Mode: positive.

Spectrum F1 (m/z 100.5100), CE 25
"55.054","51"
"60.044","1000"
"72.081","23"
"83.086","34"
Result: No annotation. Eluted at 35.1 min.

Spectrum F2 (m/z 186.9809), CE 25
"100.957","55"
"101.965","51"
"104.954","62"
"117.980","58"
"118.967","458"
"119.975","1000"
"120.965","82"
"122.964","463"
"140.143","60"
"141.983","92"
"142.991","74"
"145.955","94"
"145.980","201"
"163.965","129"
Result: Reads as inorganic or metal-containing ion. Eluted at 35.1 min.

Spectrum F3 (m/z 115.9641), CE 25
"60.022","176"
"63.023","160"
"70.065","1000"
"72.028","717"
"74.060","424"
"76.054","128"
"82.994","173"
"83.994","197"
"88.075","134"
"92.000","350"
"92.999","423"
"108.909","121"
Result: Unknown. Eluted at 35.0 min.

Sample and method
Organism: Homo sapiens
Acquired on: Thermo Fisher Scientific Orbitrap Fusion
This injection: clinical group: maternal vitamin D sufficient (25-D >45 ng/mL); extract: methanol; material: infant stool; vitamin d status: High; chromatography: Reversed phase; Phenomenex Luna C18 (100 mm x 1 mm, 3-micron, 100 angstrom Pore)
Data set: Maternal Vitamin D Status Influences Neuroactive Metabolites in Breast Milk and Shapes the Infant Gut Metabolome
